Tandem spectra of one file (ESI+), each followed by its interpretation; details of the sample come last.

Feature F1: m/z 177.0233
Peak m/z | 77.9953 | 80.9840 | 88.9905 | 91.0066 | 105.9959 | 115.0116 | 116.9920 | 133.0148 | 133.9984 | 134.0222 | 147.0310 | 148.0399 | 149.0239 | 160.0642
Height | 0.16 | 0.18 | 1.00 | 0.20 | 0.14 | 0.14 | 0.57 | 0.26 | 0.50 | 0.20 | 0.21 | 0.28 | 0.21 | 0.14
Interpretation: Probably not a sample metabolite as such: calcium adduct ion, CaC5H12NOCl+. Elutes at 157 s.

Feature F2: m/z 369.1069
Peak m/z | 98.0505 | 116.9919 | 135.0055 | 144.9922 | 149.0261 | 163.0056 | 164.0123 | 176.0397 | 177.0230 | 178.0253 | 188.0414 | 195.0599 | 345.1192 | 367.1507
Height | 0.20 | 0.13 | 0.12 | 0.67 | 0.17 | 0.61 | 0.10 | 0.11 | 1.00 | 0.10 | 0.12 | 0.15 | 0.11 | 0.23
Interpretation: Ranked ion formulas (unconfirmed): C17H16F3N2O4+ 0.17. Elutes at 165 s.

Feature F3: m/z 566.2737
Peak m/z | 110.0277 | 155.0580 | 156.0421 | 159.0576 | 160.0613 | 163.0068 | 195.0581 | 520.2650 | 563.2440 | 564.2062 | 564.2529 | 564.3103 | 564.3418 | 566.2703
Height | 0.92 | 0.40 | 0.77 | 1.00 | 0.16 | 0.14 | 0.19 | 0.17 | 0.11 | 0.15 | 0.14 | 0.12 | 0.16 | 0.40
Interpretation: Mass differences fit CH2O2 to 520.2650. Elutes at 182 s.

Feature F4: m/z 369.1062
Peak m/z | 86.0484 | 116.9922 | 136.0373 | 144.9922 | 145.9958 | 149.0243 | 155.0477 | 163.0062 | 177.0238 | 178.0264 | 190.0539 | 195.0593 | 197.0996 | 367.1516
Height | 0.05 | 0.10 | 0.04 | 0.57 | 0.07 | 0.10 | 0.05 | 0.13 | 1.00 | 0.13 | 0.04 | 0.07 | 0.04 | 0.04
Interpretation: Ranked ion formulas (unconfirmed): C17H16F3N2O4+ 0.17. Elutes at 154 s.

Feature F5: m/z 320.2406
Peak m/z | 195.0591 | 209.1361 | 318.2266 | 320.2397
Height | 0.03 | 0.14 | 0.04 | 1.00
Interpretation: Tentative composition C20H34NS+. Elutes at 292 s.
Peak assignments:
- 209.1361: C13H21S+
- 320.2397: C20H34NS+ (precursor)

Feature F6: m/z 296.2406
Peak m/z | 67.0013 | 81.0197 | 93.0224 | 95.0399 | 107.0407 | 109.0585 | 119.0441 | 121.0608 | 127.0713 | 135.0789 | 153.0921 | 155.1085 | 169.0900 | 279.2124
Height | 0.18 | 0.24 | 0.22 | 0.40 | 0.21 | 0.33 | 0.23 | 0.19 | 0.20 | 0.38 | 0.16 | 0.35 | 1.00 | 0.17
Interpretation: Mass differences fit NH3 to 279.2124. Elutes at 298 s.

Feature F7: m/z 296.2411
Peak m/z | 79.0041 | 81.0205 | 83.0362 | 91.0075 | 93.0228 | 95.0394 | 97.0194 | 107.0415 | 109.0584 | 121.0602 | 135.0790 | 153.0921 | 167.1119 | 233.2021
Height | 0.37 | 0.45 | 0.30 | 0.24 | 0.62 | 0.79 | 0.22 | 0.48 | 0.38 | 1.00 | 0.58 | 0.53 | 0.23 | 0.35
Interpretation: Not annotated. Elutes at 304 s.

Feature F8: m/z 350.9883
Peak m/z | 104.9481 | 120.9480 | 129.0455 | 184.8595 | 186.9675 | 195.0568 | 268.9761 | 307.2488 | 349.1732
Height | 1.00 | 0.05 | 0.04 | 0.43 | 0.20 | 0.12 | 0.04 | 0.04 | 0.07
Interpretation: Likely inorganic or metal-containing ion. Elutes at 375 s.

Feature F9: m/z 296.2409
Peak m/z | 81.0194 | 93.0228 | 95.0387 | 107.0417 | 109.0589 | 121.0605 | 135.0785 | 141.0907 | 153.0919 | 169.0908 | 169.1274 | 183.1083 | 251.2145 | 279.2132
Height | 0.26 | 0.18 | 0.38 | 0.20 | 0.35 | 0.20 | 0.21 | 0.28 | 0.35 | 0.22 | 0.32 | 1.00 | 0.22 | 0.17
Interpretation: Mass differences fit NH3 to 279.2132. Elutes at 300 s.

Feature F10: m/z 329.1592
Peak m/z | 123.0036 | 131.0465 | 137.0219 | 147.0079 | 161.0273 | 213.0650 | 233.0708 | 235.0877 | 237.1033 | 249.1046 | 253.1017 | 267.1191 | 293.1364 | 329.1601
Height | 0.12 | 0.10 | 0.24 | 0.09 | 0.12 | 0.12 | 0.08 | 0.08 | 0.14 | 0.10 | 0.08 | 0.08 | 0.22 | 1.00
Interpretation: Mass differences fit 2 H2O to 293.1364. Elutes at 214 s.

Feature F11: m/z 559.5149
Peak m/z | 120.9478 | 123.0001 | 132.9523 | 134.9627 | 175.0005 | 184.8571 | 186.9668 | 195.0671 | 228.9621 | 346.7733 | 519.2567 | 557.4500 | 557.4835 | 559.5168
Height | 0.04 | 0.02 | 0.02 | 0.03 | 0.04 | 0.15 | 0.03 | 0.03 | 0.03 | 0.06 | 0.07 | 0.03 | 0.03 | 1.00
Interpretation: Likely inorganic or metal-containing ion. A better scan would help confirm this. Elutes at 428 s.

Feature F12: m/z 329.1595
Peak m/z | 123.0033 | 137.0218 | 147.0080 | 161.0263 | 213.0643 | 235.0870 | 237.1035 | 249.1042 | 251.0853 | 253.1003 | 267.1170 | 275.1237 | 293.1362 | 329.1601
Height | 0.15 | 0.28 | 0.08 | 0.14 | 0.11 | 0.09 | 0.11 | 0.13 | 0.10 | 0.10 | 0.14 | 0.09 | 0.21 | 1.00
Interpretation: Mass differences fit 2 H2O to 293.1362. Elutes at 215 s.

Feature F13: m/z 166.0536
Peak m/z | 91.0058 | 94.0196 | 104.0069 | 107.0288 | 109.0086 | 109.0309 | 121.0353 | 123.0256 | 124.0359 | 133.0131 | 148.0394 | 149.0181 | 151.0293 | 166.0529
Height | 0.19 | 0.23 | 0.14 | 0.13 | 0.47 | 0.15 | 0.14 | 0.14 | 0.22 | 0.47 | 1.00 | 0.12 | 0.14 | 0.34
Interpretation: No confident match or formula. Elutes at 192 s.

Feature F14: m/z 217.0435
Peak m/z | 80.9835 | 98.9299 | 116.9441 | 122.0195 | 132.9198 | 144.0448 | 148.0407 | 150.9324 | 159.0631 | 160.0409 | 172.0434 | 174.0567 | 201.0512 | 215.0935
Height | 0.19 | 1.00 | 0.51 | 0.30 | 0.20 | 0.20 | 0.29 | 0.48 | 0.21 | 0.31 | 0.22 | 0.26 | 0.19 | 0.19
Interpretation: Likely inorganic or metal-containing ion. A better scan would help confirm this. Elutes at 130 s.

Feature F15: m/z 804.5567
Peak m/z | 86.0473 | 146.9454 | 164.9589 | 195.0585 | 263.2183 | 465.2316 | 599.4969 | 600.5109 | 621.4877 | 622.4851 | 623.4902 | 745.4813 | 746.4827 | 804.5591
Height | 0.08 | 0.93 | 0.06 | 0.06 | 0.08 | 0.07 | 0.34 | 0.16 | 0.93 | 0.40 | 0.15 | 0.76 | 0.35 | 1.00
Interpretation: Mass differences fit C3H9N to 745.4813. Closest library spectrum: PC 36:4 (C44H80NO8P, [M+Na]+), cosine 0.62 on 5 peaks; too weak to name it. Elutes at 366 s.

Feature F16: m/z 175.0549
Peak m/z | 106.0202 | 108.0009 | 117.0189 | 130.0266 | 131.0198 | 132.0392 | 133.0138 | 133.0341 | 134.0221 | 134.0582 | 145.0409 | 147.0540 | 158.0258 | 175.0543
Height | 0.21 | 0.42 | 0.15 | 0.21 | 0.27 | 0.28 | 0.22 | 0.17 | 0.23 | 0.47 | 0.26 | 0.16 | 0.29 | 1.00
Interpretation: Unassigned. Elutes at 214 s.

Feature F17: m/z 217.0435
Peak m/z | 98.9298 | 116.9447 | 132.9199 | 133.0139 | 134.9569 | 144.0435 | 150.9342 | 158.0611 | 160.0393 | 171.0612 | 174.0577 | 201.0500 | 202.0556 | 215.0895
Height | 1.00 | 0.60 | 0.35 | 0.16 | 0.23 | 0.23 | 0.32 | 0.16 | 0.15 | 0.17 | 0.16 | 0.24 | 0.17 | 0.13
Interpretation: Likely inorganic or metal-containing ion. A better scan would help confirm this. Elutes at 126 s.

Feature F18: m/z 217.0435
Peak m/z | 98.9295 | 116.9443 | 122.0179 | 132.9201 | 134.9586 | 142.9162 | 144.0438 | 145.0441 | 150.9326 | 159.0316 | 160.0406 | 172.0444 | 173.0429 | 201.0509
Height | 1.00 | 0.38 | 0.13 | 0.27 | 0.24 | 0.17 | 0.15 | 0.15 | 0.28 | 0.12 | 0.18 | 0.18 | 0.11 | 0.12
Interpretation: Likely inorganic or metal-containing ion. A better scan would help confirm this. Elutes at 125 s.

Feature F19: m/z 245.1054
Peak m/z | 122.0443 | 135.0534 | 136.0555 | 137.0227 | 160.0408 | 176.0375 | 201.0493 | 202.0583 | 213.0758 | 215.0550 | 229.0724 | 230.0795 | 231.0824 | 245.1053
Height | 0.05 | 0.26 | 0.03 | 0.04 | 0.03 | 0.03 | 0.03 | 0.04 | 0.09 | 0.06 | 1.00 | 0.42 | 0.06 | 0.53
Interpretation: Ranked ion formulas (unconfirmed): C12H13N4O2+ 0.61. Top candidate: [M+H]+ of C12H12N4O2. Assuming C12H13N4O2+: fragments: 229.0724 C11H9N4O2+, 215.0550 C10H7N4O2+, 213.0758 C11H9N4O+. Elutes at 204 s.

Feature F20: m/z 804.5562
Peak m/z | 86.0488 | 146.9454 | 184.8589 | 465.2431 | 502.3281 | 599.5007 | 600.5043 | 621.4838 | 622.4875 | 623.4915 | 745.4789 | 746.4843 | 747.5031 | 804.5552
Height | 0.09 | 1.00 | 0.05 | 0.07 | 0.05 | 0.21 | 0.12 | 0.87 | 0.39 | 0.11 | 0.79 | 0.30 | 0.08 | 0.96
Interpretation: Tentative composition C44H80NNaO8P+. Likely class: Glycerophospholipids. Elutes at 368 s.
Peak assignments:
- 146.9454: CHNaO5P+
- 745.4789: C41H71NaO8P+
- 804.5552: C44H80NNaO8P+ (precursor)

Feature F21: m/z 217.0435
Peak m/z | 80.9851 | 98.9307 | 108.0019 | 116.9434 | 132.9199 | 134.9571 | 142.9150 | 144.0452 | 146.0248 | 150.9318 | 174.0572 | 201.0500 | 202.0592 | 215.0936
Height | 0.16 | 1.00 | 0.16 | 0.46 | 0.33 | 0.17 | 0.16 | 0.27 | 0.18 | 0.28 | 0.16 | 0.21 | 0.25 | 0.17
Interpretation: Likely inorganic or metal-containing ion. A better scan would help confirm this. Elutes at 128 s.

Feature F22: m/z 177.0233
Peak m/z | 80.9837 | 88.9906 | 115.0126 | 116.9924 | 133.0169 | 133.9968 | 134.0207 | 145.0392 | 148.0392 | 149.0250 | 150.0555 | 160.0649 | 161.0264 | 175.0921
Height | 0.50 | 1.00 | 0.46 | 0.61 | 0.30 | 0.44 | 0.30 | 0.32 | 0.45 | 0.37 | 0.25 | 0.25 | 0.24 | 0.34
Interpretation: Probably not a sample metabolite as such: calcium adduct ion, CaC5H12NOCl+. Elutes at 155 s.

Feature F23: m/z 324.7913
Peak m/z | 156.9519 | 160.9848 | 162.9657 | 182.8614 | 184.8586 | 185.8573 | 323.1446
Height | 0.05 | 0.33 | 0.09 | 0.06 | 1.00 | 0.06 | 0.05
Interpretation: Likely inorganic or metal-containing ion. Elutes at 427 s.

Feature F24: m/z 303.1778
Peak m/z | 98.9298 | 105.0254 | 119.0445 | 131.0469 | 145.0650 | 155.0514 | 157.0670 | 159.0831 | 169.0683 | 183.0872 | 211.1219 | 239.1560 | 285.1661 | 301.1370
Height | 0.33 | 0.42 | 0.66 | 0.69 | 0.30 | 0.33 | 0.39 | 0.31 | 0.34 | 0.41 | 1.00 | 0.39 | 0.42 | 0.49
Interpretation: Mass differences fit H2O to 285.1661. Elutes at 174 s.

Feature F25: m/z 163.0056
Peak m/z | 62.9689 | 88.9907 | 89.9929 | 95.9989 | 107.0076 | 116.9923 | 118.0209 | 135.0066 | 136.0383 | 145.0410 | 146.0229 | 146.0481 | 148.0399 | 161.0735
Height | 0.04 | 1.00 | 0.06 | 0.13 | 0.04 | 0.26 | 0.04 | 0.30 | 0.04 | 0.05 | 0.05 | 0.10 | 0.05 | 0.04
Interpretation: Likely metal adduct ion. Elutes at 110 s.

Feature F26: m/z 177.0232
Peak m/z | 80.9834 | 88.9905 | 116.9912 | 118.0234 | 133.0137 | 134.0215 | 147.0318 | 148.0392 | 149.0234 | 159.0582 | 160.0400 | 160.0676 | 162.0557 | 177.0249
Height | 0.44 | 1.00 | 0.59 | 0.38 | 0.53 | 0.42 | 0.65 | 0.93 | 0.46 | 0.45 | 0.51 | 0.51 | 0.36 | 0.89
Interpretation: Probably not a sample metabolite as such: calcium adduct ion, CaC5H12NOCl+. Elutes at 161 s.

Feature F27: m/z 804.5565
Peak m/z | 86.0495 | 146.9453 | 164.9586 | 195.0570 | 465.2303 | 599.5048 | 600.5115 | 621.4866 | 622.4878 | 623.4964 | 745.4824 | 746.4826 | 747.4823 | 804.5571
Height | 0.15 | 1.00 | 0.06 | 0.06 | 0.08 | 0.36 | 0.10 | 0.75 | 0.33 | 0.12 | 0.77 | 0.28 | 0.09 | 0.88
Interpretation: Tentative composition C44H80NNaO8P+. Likely class: Glycerophospholipids. Elutes at 370 s.
Peak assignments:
- 146.9453: CHNaO5P+
- 164.9586: C3H2O6P+
- 745.4824: C41H71NaO8P+
- 746.4826: C41H72NaO8P+•
- 804.5571: C44H80NNaO8P+ (precursor)

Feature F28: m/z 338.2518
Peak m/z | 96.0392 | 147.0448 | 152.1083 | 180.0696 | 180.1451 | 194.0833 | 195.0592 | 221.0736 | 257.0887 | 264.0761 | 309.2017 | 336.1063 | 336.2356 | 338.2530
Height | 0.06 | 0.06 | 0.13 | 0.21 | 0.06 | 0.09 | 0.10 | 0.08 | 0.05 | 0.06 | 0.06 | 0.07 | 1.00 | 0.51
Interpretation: Tentative composition C20H36NOS+. Elutes at 271 s.

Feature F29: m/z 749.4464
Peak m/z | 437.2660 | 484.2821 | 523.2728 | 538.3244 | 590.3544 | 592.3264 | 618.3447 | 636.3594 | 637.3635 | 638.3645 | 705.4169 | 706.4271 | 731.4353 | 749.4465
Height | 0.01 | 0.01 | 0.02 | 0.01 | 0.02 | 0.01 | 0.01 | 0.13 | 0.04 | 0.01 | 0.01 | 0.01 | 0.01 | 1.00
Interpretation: Not annotated. Elutes at 260 s.

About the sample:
Sample origin: Pseudomonas fluorescens
Acquired on: impact HD
Sample metadata: material: ground coffee culture extract; extract: 50% methanol in water; time: day 7
Project: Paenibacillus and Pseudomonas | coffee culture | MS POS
Tags: Coffee, Microbial culture
MassIVE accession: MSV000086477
